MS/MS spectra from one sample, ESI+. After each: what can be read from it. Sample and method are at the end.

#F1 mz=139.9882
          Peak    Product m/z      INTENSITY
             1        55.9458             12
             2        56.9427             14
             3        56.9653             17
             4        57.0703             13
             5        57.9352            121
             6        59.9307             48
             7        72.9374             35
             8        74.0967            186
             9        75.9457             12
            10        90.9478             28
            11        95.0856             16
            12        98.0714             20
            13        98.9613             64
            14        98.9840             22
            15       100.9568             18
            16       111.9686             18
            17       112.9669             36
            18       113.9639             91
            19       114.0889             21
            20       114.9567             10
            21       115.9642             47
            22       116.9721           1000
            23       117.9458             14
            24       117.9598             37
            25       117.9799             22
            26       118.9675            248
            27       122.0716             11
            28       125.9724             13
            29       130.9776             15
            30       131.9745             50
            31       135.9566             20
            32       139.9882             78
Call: Reads as inorganic or metal-containing ion. Retention time: 4.6 min.

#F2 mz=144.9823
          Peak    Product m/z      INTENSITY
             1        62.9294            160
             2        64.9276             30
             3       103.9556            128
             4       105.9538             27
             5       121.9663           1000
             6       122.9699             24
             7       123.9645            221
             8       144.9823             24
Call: Reads as inorganic or metal-containing ion. Retention time: 4.6 min.

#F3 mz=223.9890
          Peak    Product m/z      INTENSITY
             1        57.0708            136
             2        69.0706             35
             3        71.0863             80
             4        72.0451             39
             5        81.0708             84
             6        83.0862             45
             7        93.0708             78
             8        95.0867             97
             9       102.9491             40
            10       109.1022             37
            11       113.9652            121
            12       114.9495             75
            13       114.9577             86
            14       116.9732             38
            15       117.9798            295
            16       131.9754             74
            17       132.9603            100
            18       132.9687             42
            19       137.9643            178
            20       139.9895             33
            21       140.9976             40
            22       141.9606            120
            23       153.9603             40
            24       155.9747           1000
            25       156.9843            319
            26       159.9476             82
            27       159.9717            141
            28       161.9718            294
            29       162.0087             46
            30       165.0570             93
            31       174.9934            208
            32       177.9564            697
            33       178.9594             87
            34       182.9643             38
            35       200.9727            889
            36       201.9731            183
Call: Reads as inorganic or metal-containing ion. Retention time: 4.6 min.

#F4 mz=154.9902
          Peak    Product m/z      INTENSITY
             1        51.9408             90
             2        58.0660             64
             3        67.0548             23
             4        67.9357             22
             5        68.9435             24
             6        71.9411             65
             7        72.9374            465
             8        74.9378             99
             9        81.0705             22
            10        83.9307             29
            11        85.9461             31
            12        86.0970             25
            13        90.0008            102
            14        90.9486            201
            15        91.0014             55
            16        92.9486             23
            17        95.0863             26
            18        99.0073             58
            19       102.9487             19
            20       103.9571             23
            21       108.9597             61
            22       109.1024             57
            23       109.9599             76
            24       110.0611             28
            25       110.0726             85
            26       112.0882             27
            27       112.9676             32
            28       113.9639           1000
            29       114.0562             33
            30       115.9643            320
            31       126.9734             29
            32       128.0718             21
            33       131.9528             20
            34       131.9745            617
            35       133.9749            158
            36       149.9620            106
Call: Reads as inorganic or metal-containing ion. Retention time: 4.6 min.

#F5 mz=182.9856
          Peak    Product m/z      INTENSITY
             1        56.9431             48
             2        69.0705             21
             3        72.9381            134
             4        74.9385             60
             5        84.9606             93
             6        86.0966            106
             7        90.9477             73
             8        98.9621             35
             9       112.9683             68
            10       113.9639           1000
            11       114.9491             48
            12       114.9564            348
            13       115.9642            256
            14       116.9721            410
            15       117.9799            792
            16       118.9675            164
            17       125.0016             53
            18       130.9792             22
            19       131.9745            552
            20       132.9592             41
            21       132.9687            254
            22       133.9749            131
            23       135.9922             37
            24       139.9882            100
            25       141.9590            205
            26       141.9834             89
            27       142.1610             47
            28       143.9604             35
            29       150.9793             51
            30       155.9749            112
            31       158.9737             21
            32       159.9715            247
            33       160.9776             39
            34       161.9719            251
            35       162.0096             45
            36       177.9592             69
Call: Reads as inorganic or metal-containing ion. Retention time: 4.7 min.

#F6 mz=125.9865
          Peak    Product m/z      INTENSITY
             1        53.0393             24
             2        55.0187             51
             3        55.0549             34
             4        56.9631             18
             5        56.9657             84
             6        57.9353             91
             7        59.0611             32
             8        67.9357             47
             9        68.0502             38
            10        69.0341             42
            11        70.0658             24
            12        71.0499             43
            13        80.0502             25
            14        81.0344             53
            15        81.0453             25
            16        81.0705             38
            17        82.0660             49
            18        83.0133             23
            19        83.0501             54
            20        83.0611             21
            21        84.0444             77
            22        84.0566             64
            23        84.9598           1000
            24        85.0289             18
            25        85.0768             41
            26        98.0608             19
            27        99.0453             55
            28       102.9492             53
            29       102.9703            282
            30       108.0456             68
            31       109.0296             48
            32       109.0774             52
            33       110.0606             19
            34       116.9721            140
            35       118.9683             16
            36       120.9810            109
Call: Reads as inorganic or metal-containing ion. Retention time: 4.7 min.

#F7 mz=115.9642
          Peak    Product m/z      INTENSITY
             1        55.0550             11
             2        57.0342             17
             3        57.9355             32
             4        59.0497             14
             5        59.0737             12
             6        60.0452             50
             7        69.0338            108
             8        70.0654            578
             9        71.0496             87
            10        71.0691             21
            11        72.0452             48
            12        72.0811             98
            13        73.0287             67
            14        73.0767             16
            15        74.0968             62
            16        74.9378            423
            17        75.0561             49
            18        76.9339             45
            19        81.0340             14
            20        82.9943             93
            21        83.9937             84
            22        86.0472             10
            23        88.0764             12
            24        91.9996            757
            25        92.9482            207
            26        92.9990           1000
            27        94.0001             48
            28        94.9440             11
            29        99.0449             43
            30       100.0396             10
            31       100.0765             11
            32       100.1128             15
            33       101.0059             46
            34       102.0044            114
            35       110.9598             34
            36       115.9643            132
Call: No confident match or formula. Retention time: 4.8 min.

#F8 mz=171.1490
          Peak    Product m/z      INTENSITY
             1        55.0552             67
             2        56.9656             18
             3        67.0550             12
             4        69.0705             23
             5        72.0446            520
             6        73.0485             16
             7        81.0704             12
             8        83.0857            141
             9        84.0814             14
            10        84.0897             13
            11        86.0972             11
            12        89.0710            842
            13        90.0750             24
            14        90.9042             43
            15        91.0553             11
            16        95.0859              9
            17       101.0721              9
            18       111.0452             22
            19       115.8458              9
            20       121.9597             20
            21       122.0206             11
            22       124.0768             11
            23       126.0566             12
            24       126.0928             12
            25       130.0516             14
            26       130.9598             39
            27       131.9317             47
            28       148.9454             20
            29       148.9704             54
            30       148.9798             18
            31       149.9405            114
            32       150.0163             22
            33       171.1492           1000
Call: Ion C9H19N2O+, likely [M+H]+ of C9H18N2O; structure open. Retention time: 4.8 min.
Annotated peaks: 55.0552 = C4H7+ | 72.0446 = C3H6NO+ | 83.0857 = C6H11+ | 89.0710 = C3H9N2O+ | 171.1492 = C9H19N2O+ (precursor)
Chance of each structure for C9H18N2O [M+H]+: 3-Cyclohexyl-1,1-dimethylurea, CN(C)C(=O)NC1CCCCC1: 27% | something else: 73%

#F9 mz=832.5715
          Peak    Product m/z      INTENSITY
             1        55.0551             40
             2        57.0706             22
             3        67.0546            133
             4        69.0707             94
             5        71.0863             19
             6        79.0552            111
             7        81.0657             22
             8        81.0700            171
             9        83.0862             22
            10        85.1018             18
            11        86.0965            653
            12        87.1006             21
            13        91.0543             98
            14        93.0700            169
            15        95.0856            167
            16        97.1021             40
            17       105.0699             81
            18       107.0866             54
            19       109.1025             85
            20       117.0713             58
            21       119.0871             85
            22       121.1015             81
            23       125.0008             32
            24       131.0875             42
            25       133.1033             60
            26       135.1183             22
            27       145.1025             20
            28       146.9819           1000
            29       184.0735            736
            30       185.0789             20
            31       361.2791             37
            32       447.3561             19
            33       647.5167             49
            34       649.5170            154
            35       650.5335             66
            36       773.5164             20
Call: Ion C44H83NO11P+, likely [M+H]+ of C44H82NO11P; structure open. This scan alone may not settle the call. Retention time: 4.8 min.
Annotated peaks: 67.0546 = C5H7+ | 69.0707 = C5H9+ | 79.0552 = C6H7+ | 81.0700 = C6H9+ | 86.0965 = C5H12N+ | 91.0543 = C7H7+ | 93.0700 = C7H9+ | 95.0856 = C7H11+ | 97.1021 = C7H13+ | 105.0699 = C8H9+ | 107.0866 = C8H11+ | 109.1025 = C8H13+ | 121.1015 = C9H13+ | 184.0735 = C5H15NO4P+ | 647.5167 = C40H72O4P+ | 650.5335 = C39H72NO6+
Chance of each structure for C44H82NO11P [M+H]+: p-isopgf2-pc, CCCCCCCCCCCCCCCC(=O)OCC(COP(=O)([O-])OCC[N+](C)(C)C)OC(=O)CCCC=CCC1C(O)CC(O)C1C=CC(O)CCCCC: 15% | CCCCCCCCCCCCCCCCOCC(COP(=O)([O-])OCC[N+](C)(C)C)OC(=O)CCCC=CCC1C2CC(OO2)C1C=CC(CCCCC)OO: 3% | CCC=CCC(O)C=CC1OC(O)CC(O)C1CC=CCCCC(=O)OC(COCCCCCCCCCCCCCCCC)COP(=O)([O-])OCC[N+](C)(C)C: 3% | something else: 79%

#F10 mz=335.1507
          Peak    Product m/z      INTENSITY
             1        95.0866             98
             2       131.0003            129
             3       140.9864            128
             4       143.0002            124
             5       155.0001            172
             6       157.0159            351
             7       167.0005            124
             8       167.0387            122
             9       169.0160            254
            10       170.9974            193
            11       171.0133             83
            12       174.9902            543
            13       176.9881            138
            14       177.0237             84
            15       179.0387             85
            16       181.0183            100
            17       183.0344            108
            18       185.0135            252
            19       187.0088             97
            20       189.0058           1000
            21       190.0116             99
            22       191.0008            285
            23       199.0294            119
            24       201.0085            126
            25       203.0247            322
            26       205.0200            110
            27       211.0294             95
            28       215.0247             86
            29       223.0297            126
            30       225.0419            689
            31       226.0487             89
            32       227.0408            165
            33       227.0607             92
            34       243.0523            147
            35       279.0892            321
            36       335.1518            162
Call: Reads as nickel adduct ion (NiC16H27N3O+). This scan alone may not settle the call. Retention time: 4.9 min.

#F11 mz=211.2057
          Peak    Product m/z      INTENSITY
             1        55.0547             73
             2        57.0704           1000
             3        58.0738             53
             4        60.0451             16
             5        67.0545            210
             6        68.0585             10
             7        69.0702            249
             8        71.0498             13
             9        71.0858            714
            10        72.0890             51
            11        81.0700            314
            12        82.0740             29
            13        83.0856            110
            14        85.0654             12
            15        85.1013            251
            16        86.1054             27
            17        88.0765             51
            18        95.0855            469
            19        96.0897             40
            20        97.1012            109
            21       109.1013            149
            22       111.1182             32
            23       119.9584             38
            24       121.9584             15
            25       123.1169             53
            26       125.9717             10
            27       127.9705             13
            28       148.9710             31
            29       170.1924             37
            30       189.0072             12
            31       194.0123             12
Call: [M+H-H2O]+ of C14H28O2; a weak lead is Myristic acid, CCCCCCCCCCCCCC(=O)O or something close to it. Class: Fatty Acyls. Retention time: 4.9 min.
Annotated peaks: 55.0547 = C4H7+ | 57.0704 = C4H9+ | 67.0545 = C5H7+ | 69.0702 = C5H9+ | 71.0858 = C5H11+ | 81.0700 = C6H9+ | 83.0856 = C6H11+ | 85.1013 = C6H13+ | 95.0855 = C7H11+ | 97.1012 = C7H13+ | 109.1013 = C8H13+ | 123.1169 = C9H15+
Chance of each structure for C14H28O2 [M+H-H2O]+: Myristic acid, CCCCCCCCCCCCCC(=O)O: 60% | 2-hydroxytetradecan-5-one, CCCCCCCCCC(=O)CCC(C)O: 8% | 1-hydroxytetradecan-4-one, CCCCCCCCCCC(=O)CCCO: 5% | something else: 27%

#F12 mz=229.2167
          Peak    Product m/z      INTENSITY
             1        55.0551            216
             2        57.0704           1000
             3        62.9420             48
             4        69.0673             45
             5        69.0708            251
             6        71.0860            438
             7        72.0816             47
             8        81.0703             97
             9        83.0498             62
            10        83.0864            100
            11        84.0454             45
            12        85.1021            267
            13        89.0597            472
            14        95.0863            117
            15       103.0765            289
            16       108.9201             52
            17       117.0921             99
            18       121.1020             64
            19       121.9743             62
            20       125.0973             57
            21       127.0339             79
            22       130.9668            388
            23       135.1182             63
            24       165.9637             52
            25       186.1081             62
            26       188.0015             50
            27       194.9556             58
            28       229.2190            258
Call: [M+H]+ of C14H28O2; a weak lead is Myristic acid, CCCCCCCCCCCCCC(=O)O or something close to it. Class: Fatty Acyls. Retention time: 4.9 min.
Annotated peaks: 55.0551 = C4H7+ | 57.0704 = C4H9+ | 69.0708 = C5H9+ | 71.0860 = C5H11+ | 81.0703 = C6H9+ | 83.0498 = C5H7O+ | 83.0864 = C6H11+ | 85.1021 = C6H13+ | 95.0863 = C7H11+ | 103.0765 = C5H11O2+ | 117.0921 = C6H13O2+ | 121.1020 = C9H13+ | 125.0973 = C8H13O+ | 229.2190 = C14H29O2+ (precursor)
Chance of each structure for C14H28O2 [M+H]+: Myristic acid, CCCCCCCCCCCCCC(=O)O: 29% | something else: 71%

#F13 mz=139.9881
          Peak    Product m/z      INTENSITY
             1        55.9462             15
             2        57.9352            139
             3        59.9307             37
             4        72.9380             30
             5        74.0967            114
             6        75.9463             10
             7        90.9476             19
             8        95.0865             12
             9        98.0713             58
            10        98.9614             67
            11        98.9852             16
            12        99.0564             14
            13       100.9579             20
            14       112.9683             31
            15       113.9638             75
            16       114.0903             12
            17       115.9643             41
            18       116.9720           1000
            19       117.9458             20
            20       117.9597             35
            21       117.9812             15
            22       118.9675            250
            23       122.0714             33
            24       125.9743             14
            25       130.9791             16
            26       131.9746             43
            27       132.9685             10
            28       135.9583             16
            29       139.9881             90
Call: Reads as inorganic or metal-containing ion. Retention time: 4.9 min.

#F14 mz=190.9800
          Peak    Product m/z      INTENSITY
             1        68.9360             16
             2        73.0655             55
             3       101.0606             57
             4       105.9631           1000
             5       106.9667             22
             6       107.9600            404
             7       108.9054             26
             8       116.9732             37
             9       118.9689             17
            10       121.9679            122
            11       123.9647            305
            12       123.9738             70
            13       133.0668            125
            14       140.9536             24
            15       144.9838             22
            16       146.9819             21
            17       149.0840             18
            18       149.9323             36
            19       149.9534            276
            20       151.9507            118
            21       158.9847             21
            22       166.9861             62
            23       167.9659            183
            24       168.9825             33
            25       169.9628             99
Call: Reads as inorganic or metal-containing ion. Retention time: 5.0 min.

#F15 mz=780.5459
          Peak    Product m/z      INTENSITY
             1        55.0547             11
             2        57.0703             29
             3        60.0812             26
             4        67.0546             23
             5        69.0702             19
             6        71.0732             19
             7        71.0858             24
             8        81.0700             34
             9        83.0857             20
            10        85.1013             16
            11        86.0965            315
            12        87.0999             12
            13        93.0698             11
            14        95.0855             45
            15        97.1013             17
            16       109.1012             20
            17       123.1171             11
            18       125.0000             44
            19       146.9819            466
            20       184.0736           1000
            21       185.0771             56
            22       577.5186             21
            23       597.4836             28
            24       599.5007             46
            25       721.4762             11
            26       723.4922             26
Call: Likely the lipid PC 36:5 (C44H78NO8P, [M+H]+). Retention time: 5.0 min.
Annotated peaks: 86.0965 = C5H12N+ | 95.0855 = C7H11+ | 125.0000 = C2H6O4P+ | 184.0736 = C5H15NO4P+ | 599.5007 = C39H67O4+

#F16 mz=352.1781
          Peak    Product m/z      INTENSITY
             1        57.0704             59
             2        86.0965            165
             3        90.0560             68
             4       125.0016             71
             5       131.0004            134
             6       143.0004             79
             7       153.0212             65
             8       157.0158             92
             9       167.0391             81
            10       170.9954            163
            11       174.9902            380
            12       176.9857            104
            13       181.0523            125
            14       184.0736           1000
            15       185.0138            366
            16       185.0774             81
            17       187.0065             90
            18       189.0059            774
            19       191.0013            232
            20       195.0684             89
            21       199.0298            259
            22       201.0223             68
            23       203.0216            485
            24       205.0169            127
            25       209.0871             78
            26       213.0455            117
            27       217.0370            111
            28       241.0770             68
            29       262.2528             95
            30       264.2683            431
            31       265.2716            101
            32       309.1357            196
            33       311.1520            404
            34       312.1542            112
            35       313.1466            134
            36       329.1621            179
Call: Reads as metal adduct ion. This scan alone may not settle the call. Retention time: 5.1 min.

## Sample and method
Organism or sample type: Mus musculus
MS platform: Q-Exactive
Preparation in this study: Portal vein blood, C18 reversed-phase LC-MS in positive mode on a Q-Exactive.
Latitude and longitude as deposited: 32.84 N, 117.26 W
Material: portal vein blood
Genotype: LDLR knockout
Method: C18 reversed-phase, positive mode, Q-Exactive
Treatment: intermittent hypoxia (IHH)
Time: 4 weeks
Medium: high-fat diet
Study: Mouse Blood Metabolites
